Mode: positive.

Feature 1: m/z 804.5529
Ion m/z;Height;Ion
57.0704;10;C4H9+
71.0860;9;C5H11+
81.0702;8;C6H9+
86.0967;70;C5H12N+
89.0600;7;
95.0856;11;C7H11+
146.9819;100;C2H5NaO4P+
184.0735;92;
621.4860;20;
622.4854;8;
Tentative composition C44H80NNaO8P+. Likely class: Glycerophospholipids. Eluted at 5.3 min.

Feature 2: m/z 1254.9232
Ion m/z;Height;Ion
57.0341;16;C3H5O+
59.0497;100;C3H7O+
60.0530;2;
87.0443;4;C4H7O2+
99.0806;5;C6H11O+
101.0961;3;
115.0755;10;C6H11O2+
117.0912;33;C6H13O2+
175.1330;13;C9H19O3+
233.1746;3;
[M+NH4]+ of C63H128O22, probably CC(O)COC(C)COC(C)COC(C)COC(C)COC(C)COC(C)COC(C)COC(C)COC(C)COC(C)COC(C)COC(C)COC(C)COC(C)COC(C)COC(C)COC(C)COC(C)COC(C)COC(C)CO. Eluted at 5.3 min.
Structure candidates for C63H128O22 [M+NH4]+, most likely first: 0.74 CC(O)COC(C)COC(C)COC(C)COC(C)COC(C)COC(C)COC(C)COC(C)COC(C)COC(C)COC(C)COC(C)COC(C)COC(C)COC(C)COC(C)COC(C)COC(C)COC(C)COC(C)CO; 0.26 other

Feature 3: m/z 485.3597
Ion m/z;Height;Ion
69.0703;4;C5H9+
71.0859;4;C5H11+
81.0703;12;C6H9+
83.0858;3;C6H11+
95.0857;9;C7H11+
99.0441;7;C5H7O2+
109.1012;6;C8H13+
175.0761;8;C11H11O2+
193.0866;9;C11H13O3+
485.3608;100;precursor
Tentative composition C31H49O4+. A better scan would help confirm this. Eluted at 5.5 min.

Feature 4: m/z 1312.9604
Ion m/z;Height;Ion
57.0340;17;C3H5O+
59.0497;100;C3H7O+
87.0444;7;C4H7O2+
97.0652;6;C6H9O+
99.0806;7;C6H11O+
115.0755;25;C6H11O2+
117.0911;30;C6H13O2+
157.1220;4;C9H17O2+
175.1329;13;C9H19O3+
233.1744;4;C12H25O4+
Tentative composition C66H138NO23+. Eluted at 5.5 min.
Structure candidates for C66H134O23 [M+NH4]+, most likely first: 0.18 CC(O)COC(C)COC(C)COC(C)COC(C)COC(C)COC(C)COC(C)COC(C)COC(C)COC(C)COC(C)COC(C)COC(C)COC(C)COC(C)COC(C)COC(C)COC(C)COC(C)COC(C)COC(C)CO; 0.82 other

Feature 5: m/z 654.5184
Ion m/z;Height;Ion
57.0705;25;C4H9+
59.0497;14;C3H7O+
71.0860;36;C5H11+
85.1014;22;C6H13+
87.0442;14;C4H7O2+
89.0599;55;
95.0858;10;C7H11+
133.0860;19;
311.2941;100;C20H39O2+
312.2975;18;
Tentatively CCCCCCCCCCCCCCCCCC(=O)OCCOCCOCCOCCOCCOCCOCCOCCO or a related isomer (C34H68O10, [M+NH4]+). Likely class: Fatty Acyls. Eluted at 5.6 min.
Structure candidates for C34H68O10 [M+NH4]+, most likely first: 0.32 CCCCCCCCCCCCCCCCCC(=O)OCCOCCOCCOCCOCCOCCOCCOCCO; 0.68 other

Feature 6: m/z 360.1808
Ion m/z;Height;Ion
105.0337;33;C7H5O+
106.0368;3;
163.0757;100;C10H11O2+
164.0791;12;
[M+NH4]+ of C20H22O5; best candidate, uncertain: Di(propylene glycol) dibenzoate, CC(COCC(C)OC(=O)c1ccccc1)OC(=O)c1ccccc1. Likely class: Benzene and substituted derivatives. Eluted at 5.7 min.
Structure candidates for C20H22O5 [M+NH4]+, most likely first: 0.63 Di(propylene glycol) dibenzoate, CC(COCC(C)OC(=O)c1ccccc1)OC(=O)c1ccccc1; 0.14 2-(2-benzoyloxypropoxy)propyl benzoate, CC(COC(=O)c1ccccc1)OCC(C)OC(=O)c1ccccc1; 0.06 2-(1-benzoyloxypropan-2-yloxy)propyl benzoate, CC(COC(=O)c1ccccc1)OC(C)COC(=O)c1ccccc1; 0.04 3-(3-benzoyloxypropoxy)propyl benzoate, O=C(OCCCOCCCOC(=O)c1ccccc1)c1ccccc1; 0.13 other

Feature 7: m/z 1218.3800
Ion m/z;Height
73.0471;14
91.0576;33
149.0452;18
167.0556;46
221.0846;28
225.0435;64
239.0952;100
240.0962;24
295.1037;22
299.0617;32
Likely siloxane background ion. Eluted at 5.8 min.

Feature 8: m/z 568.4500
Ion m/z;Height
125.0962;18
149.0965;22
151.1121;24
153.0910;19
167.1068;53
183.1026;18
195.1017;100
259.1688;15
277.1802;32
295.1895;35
Ranked ion formulas (unconfirmed): C33H63NO4P+ (96% of fragment height). Eluted at 5.8 min.

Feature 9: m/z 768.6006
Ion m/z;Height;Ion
59.0497;39;C3H7O+
67.0547;22;C5H7+
81.0702;25;C6H9+
82.0654;21;C5H8N+
95.0858;19;C7H11+
243.2111;44;C18H27+
260.2376;100;C18H30N+
261.2441;18;C15H33O3+
278.2482;20;C18H32NO+
328.3197;19;C20H42NO2+
A weak lead: HexCer 38:3;O3, C44H81NO9, [M+H]+. Eluted at 5.9 min.

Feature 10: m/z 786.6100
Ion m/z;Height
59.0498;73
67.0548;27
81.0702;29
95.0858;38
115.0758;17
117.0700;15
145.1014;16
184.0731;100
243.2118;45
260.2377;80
Fragments with one fitting formula: 145.1014 C11H13+, 117.0700 C9H9+, 95.0858 C7H11+, 81.0702 C6H9+, 67.0548 C5H7+, 59.0498 C3H7O+. Eluted at 5.9 min.

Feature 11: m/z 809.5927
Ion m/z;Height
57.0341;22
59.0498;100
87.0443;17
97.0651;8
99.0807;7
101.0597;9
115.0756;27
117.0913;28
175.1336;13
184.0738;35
Fragments with one fitting formula: 87.0443 C4H7O2+, 59.0498 C3H7O+, 57.0341 C3H5O+. Eluted at 6.0 min.

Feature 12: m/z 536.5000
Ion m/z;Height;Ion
60.0450;63;C2H6NO+
262.2525;9;C18H32N+
263.2353;4;
264.2682;17;C18H34N+
280.2632;33;C18H34NO+
281.2662;4;
281.2948;35;
282.2793;100;C18H36NO+
298.2743;9;C18H36NO2+
299.3058;27;
C34H66NO3+; most likely C34H67NO4 as [M+H-H2O]+. No structure assigned. A better scan would help confirm this. Eluted at 6.1 min.

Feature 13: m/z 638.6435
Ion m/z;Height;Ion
59.0497;47;C3H7O+
60.0449;61;C2H6NO+
81.0701;23;C6H9+
95.0856;40;C7H11+
266.2844;62;C18H36N+
284.2947;100;C18H38NO+
302.3044;28;C18H40NO2+
354.3732;53;C23H48NO+
620.6348;80;C41H82NO2+
621.6379;56;
A weak lead: Cer 41:0;O2, C41H83NO3, [M+H]+. Eluted at 6.2 min.

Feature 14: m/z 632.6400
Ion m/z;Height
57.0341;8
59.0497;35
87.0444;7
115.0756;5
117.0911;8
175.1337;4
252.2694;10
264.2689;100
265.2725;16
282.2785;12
Fragments with one fitting formula: 87.0444 C4H7O2+, 59.0497 C3H7O+, 57.0341 C3H5O+. Eluted at 6.4 min.

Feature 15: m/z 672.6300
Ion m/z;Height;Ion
57.0704;3;C4H9+
59.0497;30;C3H7O+
87.0443;35;C4H7O2+
89.8738;3;
272.9804;4;
276.3174;4;
397.7718;4;
672.6292;100;precursor
Likely the lipid Cer 42:1;O2 (C42H83NO3, [M+Na]+). Another ion of the same compound would help confirm this. Eluted at 6.5 min.

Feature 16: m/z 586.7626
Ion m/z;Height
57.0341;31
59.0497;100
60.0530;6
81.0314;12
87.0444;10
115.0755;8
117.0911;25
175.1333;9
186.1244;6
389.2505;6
Fragments with one fitting formula: 87.0444 C4H7O2+, 59.0497 C3H7O+, 57.0341 C3H5O+. Eluted at 6.5 min.

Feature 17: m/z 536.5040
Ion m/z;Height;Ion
82.0655;5;C5H8N+
250.2533;10;C17H32N+
262.2531;100;C18H32N+
263.2565;17;
264.2694;4;
280.2634;10;C18H34NO+
281.2953;3;
282.2790;9;C18H36NO+
518.4940;5;C34H64NO2+
519.4981;3;
A weak lead: Cer 34:2;O2, C34H65NO3, [M+H]+. Eluted at 6.5 min.

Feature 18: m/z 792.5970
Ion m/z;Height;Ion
59.0497;29;C3H7O+
60.0691;5;
64.9446;6;
117.0912;9;C6H13O2+
482.3102;11;
496.2870;7;C24H43NNaO8+
587.7579;8;
792.5976;100;precursor
C44H83NNaO9+; most likely C44H83NO9 as [M+Na]+. No structure assigned. A better scan would help confirm this. Eluted at 6.7 min.

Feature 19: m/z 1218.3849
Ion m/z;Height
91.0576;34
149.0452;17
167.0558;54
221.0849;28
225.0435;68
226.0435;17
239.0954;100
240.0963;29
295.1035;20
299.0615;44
Likely siloxane background ion. Eluted at 6.7 min.

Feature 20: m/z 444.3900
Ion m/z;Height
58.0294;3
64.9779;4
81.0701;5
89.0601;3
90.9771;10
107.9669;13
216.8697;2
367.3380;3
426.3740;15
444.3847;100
Fragments with one fitting formula: 89.0601 C4H9O2+, 81.0701 C6H9+, 58.0294 C2H4NO+. Eluted at 6.8 min.

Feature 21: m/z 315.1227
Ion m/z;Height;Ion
80.9482;4;
105.0336;17;C7H5O+ benzoyl
149.0601;100;C9H9O2+ (*CCOC(=O)c1ccccc1)
150.0635;10;
162.9980;2;
[M+H]+ of C18H18O5, probably Diethylene glycol dibenzoate, O=C(OCCOCCOC(=O)c1ccccc1)c1ccccc1. Eluted at 6.9 min.
Structure candidates for C18H18O5 [M+H]+, most likely first: 0.84 Diethylene glycol dibenzoate, O=C(OCCOCCOC(=O)c1ccccc1)c1ccccc1; 0.16 other

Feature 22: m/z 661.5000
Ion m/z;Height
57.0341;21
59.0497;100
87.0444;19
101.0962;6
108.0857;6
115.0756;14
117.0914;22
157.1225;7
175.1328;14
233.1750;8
Ranked ion formulas (unconfirmed): C35H69N2O9+ (83% of fragment height); C40H69O7+ (83% of fragment height). Fragments with one fitting formula: 87.0444 C4H7O2+, 59.0497 C3H7O+, 57.0341 C3H5O+. Eluted at 7.0 min.

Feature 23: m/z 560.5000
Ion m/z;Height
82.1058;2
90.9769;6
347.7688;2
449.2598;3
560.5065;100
The ion is C34H67NNaO3+. Another ion of the same compound would help confirm this. Eluted at 7.1 min.

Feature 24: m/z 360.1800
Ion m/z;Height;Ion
64.9779;4;
80.9482;1;
82.9452;4;
87.9774;2;
90.9769;2;
104.0083;1;
105.0337;39;C7H5O+
163.0757;100;C10H11O2+
164.0793;11;
222.9774;1;
[M+NH4]+ of C20H22O5; best candidate, uncertain: Di(propylene glycol) dibenzoate, CC(COCC(C)OC(=O)c1ccccc1)OC(=O)c1ccccc1. Likely class: Benzene and substituted derivatives. Eluted at 7.1 min.
Structure candidates for C20H22O5 [M+NH4]+, most likely first: 0.63 Di(propylene glycol) dibenzoate, CC(COCC(C)OC(=O)c1ccccc1)OC(=O)c1ccccc1; 0.14 2-(2-benzoyloxypropoxy)propyl benzoate, CC(COC(=O)c1ccccc1)OCC(C)OC(=O)c1ccccc1; 0.06 2-(1-benzoyloxypropan-2-yloxy)propyl benzoate, CC(COC(=O)c1ccccc1)OC(C)COC(=O)c1ccccc1; 0.04 3-(3-benzoyloxypropoxy)propyl benzoate, O=C(OCCCOCCCOC(=O)c1ccccc1)c1ccccc1; 0.13 other

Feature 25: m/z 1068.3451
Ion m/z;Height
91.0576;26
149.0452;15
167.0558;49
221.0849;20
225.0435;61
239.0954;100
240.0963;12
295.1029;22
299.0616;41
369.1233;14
Likely siloxane background ion. Eluted at 7.2 min.

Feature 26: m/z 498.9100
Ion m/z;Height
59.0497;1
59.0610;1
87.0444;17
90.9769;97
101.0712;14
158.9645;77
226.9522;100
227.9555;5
Likely inorganic or metal-containing ion. Eluted at 7.3 min.

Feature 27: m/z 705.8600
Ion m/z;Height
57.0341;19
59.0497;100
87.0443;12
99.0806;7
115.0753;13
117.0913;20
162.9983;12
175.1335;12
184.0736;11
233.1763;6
Fragments with one fitting formula: 87.0443 C4H7O2+, 59.0497 C3H7O+, 57.0341 C3H5O+. Eluted at 7.6 min.

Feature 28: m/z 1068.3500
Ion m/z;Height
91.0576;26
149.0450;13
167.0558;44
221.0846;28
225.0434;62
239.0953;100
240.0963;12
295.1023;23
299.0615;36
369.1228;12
Likely siloxane background ion. Eluted at 7.6 min.

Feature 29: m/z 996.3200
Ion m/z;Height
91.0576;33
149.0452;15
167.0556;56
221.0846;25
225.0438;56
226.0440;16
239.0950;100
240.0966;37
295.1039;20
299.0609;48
Likely siloxane background ion. Eluted at 7.7 min.

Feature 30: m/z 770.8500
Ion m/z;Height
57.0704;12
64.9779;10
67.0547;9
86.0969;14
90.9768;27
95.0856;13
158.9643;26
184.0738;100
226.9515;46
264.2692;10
Fragments with one fitting formula: 95.0856 C7H11+, 86.0969 C5H12N+, 67.0547 C5H7+, 57.0704 C4H9+. Eluted at 7.7 min.

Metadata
Sample origin: Homo sapiens
Acquired on: Q Exactive
Run details: material: feces; extract: ethanol-water (9:1); time: day 2; method: C18 reverse phase, positive ESI, Q Exactive
